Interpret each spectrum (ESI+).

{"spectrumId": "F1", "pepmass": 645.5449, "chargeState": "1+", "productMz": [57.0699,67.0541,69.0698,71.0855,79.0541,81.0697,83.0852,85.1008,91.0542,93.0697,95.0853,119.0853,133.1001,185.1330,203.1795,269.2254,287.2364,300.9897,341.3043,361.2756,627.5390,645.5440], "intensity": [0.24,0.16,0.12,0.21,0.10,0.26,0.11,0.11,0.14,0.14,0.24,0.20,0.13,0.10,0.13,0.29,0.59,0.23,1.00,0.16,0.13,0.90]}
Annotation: C41H73O5+; most likely C41H72O5 as [M+H]+. No structure assigned. Class: Glycerolipids. Observed at 0.1 min. Collision energy 32.
Peak formulas, by exact mass: m/z 57.0699 C4H9+; m/z 67.0541 C5H7+; m/z 69.0698 C5H9+; m/z 71.0855 C5H11+; m/z 79.0541 C6H7+; m/z 81.0697 C6H9+; m/z 83.0852 C6H11+; m/z 85.1008 C6H13+; m/z 91.0542 C7H7+; m/z 93.0697 C7H9+; m/z 95.0853 C7H11+; m/z 119.0853 C9H11+; m/z 133.1001 C10H13+; m/z 185.1330 C14H17+; m/z 203.1795 C15H23+; m/z 269.2254 C20H29+; m/z 287.2364 C20H31O+; m/z 341.3043 C21H41O3+; m/z 645.5440 C41H73O5+ precursor

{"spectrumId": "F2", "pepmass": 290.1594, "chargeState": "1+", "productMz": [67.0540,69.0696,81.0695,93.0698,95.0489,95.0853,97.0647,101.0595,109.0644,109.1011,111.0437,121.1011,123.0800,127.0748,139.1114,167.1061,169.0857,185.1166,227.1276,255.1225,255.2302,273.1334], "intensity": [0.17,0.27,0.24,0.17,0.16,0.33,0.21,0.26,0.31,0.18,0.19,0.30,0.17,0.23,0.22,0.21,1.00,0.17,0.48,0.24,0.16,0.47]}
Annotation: Ion formula probably C13H24NO6+. The spectrum may be mixed. Observed at 0.2 min. Collision energy 32.
Peak formulas, by exact mass: m/z 67.0540 C5H7+; m/z 69.0696 C5H9+; m/z 81.0695 C6H9+; m/z 93.0698 C7H9+ (C6H15NO6 lost); m/z 95.0489 C6H7O+ (C7H17NO5 lost); m/z 95.0853 C7H11+ (C6H13NO6 lost); m/z 97.0647 C6H9O+ (C7H15NO5 lost); m/z 101.0595 C5H9O2+ (C8H15NO4 lost); m/z 109.0644 C7H9O+ (C6H15NO5 lost); m/z 109.1011 C8H13+ (C5H11NO6 lost); m/z 111.0437 C6H7O2+ (C7H17NO4 lost); m/z 127.0748 C7H11O2+ (C6H13NO4 lost); m/z 139.1114 C9H15O+ (C4H9NO5 lost); m/z 167.1061 C10H15O2+ (C3H9NO4 lost); m/z 169.0857 C9H13O3+ (C4H11NO3 lost); m/z 185.1166 C10H17O3+ (C3H7NO3 lost); m/z 227.1276 C12H19O4+ (CH5NO2 lost); m/z 255.1225 C13H19O5+ (H2O + NH3 lost); m/z 273.1334 C13H21O6+ (NH3 lost)

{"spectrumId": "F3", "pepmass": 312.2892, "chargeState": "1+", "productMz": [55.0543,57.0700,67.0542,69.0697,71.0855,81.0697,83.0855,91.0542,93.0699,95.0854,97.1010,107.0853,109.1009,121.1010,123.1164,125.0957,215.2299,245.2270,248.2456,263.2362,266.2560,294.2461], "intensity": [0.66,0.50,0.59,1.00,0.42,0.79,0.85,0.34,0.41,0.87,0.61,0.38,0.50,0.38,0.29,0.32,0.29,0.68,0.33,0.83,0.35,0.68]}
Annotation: Tentatively the lipid FA 18:2 methyl ester (C19H34O2, [M+NH4]+). Observed at 0.3 min. Collision energy 32.
Peak formulas, by exact mass: m/z 55.0543 C4H7+; m/z 57.0700 C4H9+; m/z 67.0542 C5H7+; m/z 69.0697 C5H9+; m/z 71.0855 C5H11+; m/z 81.0697 C6H9+; m/z 83.0855 C6H11+; m/z 91.0542 C7H7+; m/z 93.0699 C7H9+; m/z 95.0854 C7H11+; m/z 97.1010 C7H13+; m/z 107.0853 C8H11+; m/z 109.1009 C8H13+; m/z 125.0957 C8H13O+ (C11H25NO lost); m/z 245.2270 C18H29+ (CH9NO2 lost); m/z 263.2362 C18H31O+ (CH7NO lost)

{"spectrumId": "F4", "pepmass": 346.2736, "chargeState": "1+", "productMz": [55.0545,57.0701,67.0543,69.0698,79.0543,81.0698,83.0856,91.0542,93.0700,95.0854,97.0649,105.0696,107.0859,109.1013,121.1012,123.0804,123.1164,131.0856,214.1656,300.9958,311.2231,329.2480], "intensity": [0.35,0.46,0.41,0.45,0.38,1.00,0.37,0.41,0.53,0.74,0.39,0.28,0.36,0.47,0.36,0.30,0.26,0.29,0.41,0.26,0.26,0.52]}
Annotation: Mass differences fit NH3 to 329.2480. Low-mass fragments fit 131.0856 C10H11+, 109.1013 C8H13+, 107.0859 C8H11+, 105.0696 C8H9+, 97.0649 C6H9O+, 95.0854 C7H11+, 93.0700 C7H9+, 91.0542 C7H7+, 83.0856 C6H11+, 81.0698 C6H9+, 79.0543 C6H7+, 69.0698 C5H9+, 67.0543 C5H7+, 57.0701 C4H9+, 55.0545 C4H7+. Possible markers: 91.0542 (benzyl or tropylium). Observed at 0.4 min. Collision energy 32.

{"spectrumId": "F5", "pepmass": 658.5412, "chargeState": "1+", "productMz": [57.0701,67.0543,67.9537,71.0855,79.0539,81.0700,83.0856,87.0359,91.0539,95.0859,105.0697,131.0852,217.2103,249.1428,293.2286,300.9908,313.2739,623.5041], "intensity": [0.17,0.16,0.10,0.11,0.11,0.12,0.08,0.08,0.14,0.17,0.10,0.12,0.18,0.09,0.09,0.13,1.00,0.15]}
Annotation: Ion formula probably C41H72NO5+. Observed at 0.5 min. Collision energy 32.
Peak formulas, by exact mass: m/z 57.0701 C4H9+; m/z 67.0543 C5H7+; m/z 71.0855 C5H11+; m/z 79.0539 C6H7+; m/z 81.0700 C6H9+; m/z 83.0856 C6H11+; m/z 91.0539 C7H7+; m/z 95.0859 C7H11+; m/z 105.0697 C8H9+; m/z 131.0852 C10H11+; m/z 313.2739 C19H37O3+; m/z 623.5041 C41H67O4+ (H2O + NH3 lost)

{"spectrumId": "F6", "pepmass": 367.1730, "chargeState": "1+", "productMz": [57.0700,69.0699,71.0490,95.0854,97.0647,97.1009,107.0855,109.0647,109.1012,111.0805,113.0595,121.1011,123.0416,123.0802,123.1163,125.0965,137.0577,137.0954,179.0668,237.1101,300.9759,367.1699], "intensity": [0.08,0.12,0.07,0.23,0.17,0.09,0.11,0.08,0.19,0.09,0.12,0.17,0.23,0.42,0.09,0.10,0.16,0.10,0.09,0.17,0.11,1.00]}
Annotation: Ion formula probably C17H28NaO7+. The spectrum may be mixed. Observed at 0.7 min. Collision energy 32.
Peak formulas, by exact mass: m/z 57.0700 C4H9+; m/z 69.0699 C5H9+; m/z 71.0490 C4H7O+; m/z 95.0854 C7H11+; m/z 97.0647 C6H9O+; m/z 97.1009 C7H13+; m/z 107.0855 C8H11+; m/z 109.0647 C7H9O+; m/z 109.1012 C8H13+; m/z 111.0805 C7H11O+; m/z 113.0595 C6H9O2+; m/z 123.0416 C5H8NaO2+; m/z 125.0965 C8H13O+; m/z 137.0577 C6H10NaO2+; m/z 137.0954 C9H13O+; m/z 179.0668 C8H12NaO3+ (C9H16O4 lost); m/z 237.1101 C11H18NaO4+ (C6H10O3 lost); m/z 367.1699 C17H28NaO7+ precursor

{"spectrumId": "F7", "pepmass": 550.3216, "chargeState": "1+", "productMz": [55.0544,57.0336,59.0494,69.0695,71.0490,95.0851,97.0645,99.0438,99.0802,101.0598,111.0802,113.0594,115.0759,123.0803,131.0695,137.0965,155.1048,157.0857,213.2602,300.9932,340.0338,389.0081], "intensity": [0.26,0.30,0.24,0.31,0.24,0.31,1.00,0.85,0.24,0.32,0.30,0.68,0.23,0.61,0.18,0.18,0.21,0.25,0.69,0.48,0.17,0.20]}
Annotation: Low-mass fragments fit 137.0965 C9H13O+, 115.0759 C6H11O2+, 95.0851 C7H11+, 69.0695 C5H9+, 59.0494 C3H7O+, 57.0336 C3H5O+, 55.0544 C4H7+. Observed at 0.7 min. Collision energy 32.

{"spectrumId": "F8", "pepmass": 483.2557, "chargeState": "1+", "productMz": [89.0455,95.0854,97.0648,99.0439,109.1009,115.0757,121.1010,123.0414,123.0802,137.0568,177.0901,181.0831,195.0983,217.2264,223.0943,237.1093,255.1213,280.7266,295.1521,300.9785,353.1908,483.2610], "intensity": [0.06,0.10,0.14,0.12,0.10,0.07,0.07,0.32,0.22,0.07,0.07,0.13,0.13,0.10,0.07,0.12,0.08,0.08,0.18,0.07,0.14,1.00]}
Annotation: Low-mass fragments fit 115.0757 C6H11O2+, 109.1009 C8H13+, 95.0854 C7H11+. Observed at 0.7 min. Collision energy 32.

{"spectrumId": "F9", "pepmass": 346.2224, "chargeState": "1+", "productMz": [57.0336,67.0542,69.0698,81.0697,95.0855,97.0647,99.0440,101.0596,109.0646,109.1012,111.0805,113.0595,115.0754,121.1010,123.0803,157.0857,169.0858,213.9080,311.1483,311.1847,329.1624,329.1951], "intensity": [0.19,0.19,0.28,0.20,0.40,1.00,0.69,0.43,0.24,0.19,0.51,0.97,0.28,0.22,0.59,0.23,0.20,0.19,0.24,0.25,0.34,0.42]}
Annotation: C17H32NO6+; most likely C17H28O6 as [M+NH4]+. No structure assigned. Observed at 0.9 min. Collision energy 32.
Peak formulas, by exact mass: m/z 57.0336 C3H5O+; m/z 67.0542 C5H7+; m/z 69.0698 C5H9+; m/z 81.0697 C6H9+; m/z 95.0855 C7H11+; m/z 97.0647 C6H9O+; m/z 99.0440 C5H7O2+; m/z 101.0596 C5H9O2+; m/z 109.0646 C7H9O+; m/z 109.1012 C8H13+; m/z 111.0805 C7H11O+; m/z 113.0595 C6H9O2+; m/z 115.0754 C6H11O2+; m/z 157.0857 C8H13O3+ (C9H19NO3 lost); m/z 169.0858 C9H13O3+ (C8H19NO3 lost); m/z 311.1847 C17H27O5+ (H2O + NH3 lost); m/z 329.1951 C17H29O6+ (NH3 lost)

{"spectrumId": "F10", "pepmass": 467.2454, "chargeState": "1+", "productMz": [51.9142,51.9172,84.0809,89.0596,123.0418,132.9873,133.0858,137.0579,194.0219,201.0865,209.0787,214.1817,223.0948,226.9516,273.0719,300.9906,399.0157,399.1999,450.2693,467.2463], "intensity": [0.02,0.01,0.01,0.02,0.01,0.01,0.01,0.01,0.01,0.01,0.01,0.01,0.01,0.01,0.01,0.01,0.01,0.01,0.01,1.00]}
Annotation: Low-mass fragments fit 89.0596 C4H9O2+, 84.0809 C5H10N+. Possible markers: 89.0596 (polyethylene glycol unit), 84.0809 (lysine or pipecolate immonium). Observed at 1.3 min. Collision energy 32.

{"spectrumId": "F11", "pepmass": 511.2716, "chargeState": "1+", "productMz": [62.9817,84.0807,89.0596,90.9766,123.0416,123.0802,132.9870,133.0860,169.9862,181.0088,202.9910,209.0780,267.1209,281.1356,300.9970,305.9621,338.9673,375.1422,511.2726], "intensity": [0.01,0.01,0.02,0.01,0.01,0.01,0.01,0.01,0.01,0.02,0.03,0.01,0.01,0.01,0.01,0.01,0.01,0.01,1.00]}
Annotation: Low-mass fragments fit 133.0860 C6H13O3+, 89.0596 C4H9O2+, 84.0807 C5H10N+. Possible markers: 133.0860 (polyethylene glycol unit), 89.0596 (polyethylene glycol unit), 84.0807 (lysine or pipecolate immonium). Observed at 1.4 min. Collision energy 32.

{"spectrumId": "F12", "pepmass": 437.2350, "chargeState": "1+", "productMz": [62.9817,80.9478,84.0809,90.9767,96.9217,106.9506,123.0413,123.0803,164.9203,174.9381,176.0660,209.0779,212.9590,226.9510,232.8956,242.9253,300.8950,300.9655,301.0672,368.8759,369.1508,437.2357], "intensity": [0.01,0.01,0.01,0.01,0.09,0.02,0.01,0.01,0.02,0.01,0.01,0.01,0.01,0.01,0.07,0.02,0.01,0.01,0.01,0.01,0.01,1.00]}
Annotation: Low-mass fragments fit 84.0809 C5H10N+. Observed at 1.4 min. Collision energy 32.

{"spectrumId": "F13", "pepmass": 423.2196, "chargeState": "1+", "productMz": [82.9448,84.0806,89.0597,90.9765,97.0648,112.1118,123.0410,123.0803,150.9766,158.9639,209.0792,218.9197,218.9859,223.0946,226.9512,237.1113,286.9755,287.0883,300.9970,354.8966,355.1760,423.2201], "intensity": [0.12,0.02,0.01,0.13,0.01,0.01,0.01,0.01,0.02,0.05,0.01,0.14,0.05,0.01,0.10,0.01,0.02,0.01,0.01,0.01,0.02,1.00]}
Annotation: Low-mass fragments fit 112.1118 C7H14N+, 89.0597 C4H9O2+, 84.0806 C5H10N+. The spectrum may be mixed. Observed at 1.4 min. Collision energy 32.

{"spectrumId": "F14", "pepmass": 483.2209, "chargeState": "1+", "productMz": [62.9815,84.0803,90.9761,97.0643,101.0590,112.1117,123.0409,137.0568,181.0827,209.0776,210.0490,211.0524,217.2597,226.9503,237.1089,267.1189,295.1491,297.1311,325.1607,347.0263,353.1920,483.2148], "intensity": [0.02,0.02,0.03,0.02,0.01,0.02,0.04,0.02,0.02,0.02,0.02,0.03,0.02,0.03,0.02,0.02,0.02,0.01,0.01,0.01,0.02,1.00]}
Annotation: Low-mass fragments fit 112.1117 C7H14N+, 84.0803 C5H10N+. Possible markers: 84.0803 (lysine or pipecolate immonium). Observed at 1.4 min. Collision energy 32.

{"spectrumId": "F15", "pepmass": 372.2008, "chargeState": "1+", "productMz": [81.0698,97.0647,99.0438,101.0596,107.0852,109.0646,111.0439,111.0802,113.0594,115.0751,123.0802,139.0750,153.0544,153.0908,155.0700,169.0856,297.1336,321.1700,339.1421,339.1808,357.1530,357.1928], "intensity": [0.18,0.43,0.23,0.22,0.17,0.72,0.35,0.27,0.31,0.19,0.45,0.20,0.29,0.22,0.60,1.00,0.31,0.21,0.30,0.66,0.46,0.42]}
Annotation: Ion formula probably C18H30NO7+. Observed at 1.5 min. Collision energy 32.
Peak formulas, by exact mass: m/z 81.0698 C6H9+; m/z 97.0647 C6H9O+; m/z 99.0438 C5H7O2+; m/z 101.0596 C5H9O2+; m/z 107.0852 C8H11+; m/z 109.0646 C7H9O+; m/z 111.0439 C6H7O2+; m/z 111.0802 C7H11O+; m/z 113.0594 C6H9O2+; m/z 115.0751 C6H11O2+; m/z 139.0750 C8H11O2+; m/z 153.0544 C8H9O3+; m/z 153.0908 C9H13O2+; m/z 155.0700 C8H11O3+; m/z 169.0856 C9H13O3+; m/z 297.1336 C15H21O6+ (C3H9NO lost)

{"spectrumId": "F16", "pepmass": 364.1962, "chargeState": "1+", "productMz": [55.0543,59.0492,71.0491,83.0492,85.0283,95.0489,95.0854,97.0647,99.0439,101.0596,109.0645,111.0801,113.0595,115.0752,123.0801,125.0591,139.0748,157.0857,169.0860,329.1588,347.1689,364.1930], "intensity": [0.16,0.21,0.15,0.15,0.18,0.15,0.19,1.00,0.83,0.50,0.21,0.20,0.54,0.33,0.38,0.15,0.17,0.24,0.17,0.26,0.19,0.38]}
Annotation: Ion formula probably C16H30NO8+. Observed at 1.5 min. Collision energy 32.
Peak formulas, by exact mass: m/z 55.0543 C4H7+; m/z 59.0492 C3H7O+; m/z 71.0491 C4H7O+; m/z 83.0492 C5H7O+; m/z 85.0283 C4H5O2+; m/z 95.0489 C6H7O+; m/z 95.0854 C7H11+; m/z 97.0647 C6H9O+; m/z 99.0439 C5H7O2+; m/z 101.0596 C5H9O2+; m/z 109.0645 C7H9O+; m/z 111.0801 C7H11O+; m/z 113.0595 C6H9O2+; m/z 115.0752 C6H11O2+; m/z 125.0591 C7H9O2+; m/z 139.0748 C8H11O2+; m/z 157.0857 C8H13O3+; m/z 169.0860 C9H13O3+ (C7H17NO5 lost); m/z 329.1588 C16H25O7+ (H2O + NH3 lost); m/z 347.1689 C16H27O8+ (NH3 lost); m/z 364.1930 C16H30NO8+ precursor

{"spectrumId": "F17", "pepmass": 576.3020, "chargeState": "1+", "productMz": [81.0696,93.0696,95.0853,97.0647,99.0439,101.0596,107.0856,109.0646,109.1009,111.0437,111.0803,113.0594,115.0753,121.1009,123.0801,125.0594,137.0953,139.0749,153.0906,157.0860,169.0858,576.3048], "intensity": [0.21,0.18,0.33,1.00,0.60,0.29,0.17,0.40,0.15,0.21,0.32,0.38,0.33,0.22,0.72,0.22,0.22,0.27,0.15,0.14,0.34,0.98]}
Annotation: Low-mass fragments fit 157.0860 C8H13O3+, 109.1009 C8H13+, 107.0856 C8H11+, 95.0853 C7H11+, 93.0696 C7H9+, 81.0696 C6H9+. Observed at 1.6 min. Collision energy 32.

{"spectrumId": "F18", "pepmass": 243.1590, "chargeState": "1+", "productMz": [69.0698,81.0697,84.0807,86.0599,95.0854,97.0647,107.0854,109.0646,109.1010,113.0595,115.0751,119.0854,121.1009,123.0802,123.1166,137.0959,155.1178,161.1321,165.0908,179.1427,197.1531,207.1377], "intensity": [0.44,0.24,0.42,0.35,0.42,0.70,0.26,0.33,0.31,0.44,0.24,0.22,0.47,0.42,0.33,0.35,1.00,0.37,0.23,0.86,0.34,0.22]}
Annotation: Mass differences fit CH2O2 to 197.1531, CH2O2 + H2O to 179.1427. Low-mass fragments fit 109.1010 C8H13+, 107.0854 C8H11+, 95.0854 C7H11+, 84.0807 C5H10N+, 81.0697 C6H9+, 69.0698 C5H9+. Possible markers: 84.0807 (lysine or pipecolate immonium). The spectrum may be mixed. Observed at 1.7 min. Collision energy 32.

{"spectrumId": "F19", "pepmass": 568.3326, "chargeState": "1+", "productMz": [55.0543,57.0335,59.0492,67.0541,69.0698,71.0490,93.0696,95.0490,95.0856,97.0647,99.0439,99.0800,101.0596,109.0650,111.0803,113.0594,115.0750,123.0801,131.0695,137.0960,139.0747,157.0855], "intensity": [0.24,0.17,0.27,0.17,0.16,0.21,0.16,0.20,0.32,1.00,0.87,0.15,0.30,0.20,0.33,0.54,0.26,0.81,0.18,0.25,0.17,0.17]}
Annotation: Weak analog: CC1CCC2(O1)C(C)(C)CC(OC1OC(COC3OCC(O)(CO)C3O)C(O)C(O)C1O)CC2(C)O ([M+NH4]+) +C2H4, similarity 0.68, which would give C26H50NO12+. Tentative formulas, best first: C26H50NO12+ (100% of fragment height). Assuming C26H50NO12+: fragments: 157.0855 C8H13O3+, 139.0747 C8H11O2+, 137.0960 C9H13O+, 131.0695 C6H11O3+, 115.0750 C6H11O2+, 113.0594 C6H9O2+, 111.0803 C7H11O+, 109.0650 C7H9O+, 101.0596 C5H9O2+, 99.0800 C6H11O+, 99.0439 C5H7O2+, 97.0647 C6H9O+, 95.0856 C7H11+, 95.0490 C6H7O+, 93.0696 C7H9+, 71.0490 C4H7O+, 69.0698 C5H9+, 67.0541 C5H7+, 59.0492 C3H7O+, 57.0335 C3H5O+, 55.0543 C4H7+. Observed at 1.8 min. Collision energy 32.

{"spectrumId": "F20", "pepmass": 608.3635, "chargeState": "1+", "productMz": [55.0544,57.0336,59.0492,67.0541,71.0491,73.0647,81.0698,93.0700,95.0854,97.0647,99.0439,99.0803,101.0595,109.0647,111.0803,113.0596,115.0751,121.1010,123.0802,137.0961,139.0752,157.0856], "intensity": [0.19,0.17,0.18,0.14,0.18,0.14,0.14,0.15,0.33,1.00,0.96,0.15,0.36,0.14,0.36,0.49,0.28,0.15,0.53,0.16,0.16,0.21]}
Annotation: Tentative formulas, best first: C29H54NO12+ (100% of fragment height). Low-mass fragments fit 137.0961 C9H13O+, 95.0854 C7H11+, 93.0700 C7H9+, 81.0698 C6H9+, 67.0541 C5H7+, 59.0492 C3H7O+, 57.0336 C3H5O+, 55.0544 C4H7+. Observed at 2.0 min. Collision energy 32.

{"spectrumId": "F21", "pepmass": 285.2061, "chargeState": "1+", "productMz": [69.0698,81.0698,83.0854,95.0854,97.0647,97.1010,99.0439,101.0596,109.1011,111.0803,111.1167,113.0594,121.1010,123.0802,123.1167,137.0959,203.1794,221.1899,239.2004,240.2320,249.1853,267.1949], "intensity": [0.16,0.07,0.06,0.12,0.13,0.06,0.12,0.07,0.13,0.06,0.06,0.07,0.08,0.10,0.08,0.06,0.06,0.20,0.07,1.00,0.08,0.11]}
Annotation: The ion is C16H29O4+. The spectrum may be mixed. Observed at 2.0 min. Collision energy 32.

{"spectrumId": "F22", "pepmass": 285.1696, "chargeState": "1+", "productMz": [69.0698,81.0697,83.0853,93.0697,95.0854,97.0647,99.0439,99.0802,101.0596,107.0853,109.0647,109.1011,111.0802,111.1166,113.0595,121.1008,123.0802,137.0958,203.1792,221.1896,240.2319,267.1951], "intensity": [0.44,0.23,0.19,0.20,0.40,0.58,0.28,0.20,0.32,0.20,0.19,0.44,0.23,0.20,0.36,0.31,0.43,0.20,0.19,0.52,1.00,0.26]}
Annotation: The ion is C15H25O5+. The spectrum may be mixed. Observed at 2.1 min. Collision energy 32.
Peak formulas, by exact mass: m/z 69.0698 C5H9+; m/z 81.0697 C6H9+; m/z 83.0853 C6H11+; m/z 93.0697 C7H9+ (C8H16O5 lost); m/z 95.0854 C7H11+ (C8H14O5 lost); m/z 97.0647 C6H9O+ (C9H16O4 lost); m/z 99.0439 C5H7O2+ (C10H18O3 lost); m/z 99.0802 C6H11O+ (C9H14O4 lost); m/z 101.0596 C5H9O2+ (C10H16O3 lost); m/z 107.0853 C8H11+ (C7H14O5 lost); m/z 109.0647 C7H9O+ (C8H16O4 lost); m/z 109.1011 C8H13+ (C7H12O5 lost); m/z 111.0802 C7H11O+ (C8H14O4 lost); m/z 111.1166 C8H15+ (C7H10O5 lost); m/z 113.0595 C6H9O2+ (C9H16O3 lost); m/z 137.0958 C9H13O+ (C6H12O4 lost)

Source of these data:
Sample origin: Mus musculus
MS platform: Thermo Q Exactive HF hybrid Orbitrap
Medium: standard chow diet
Material: liver
Study: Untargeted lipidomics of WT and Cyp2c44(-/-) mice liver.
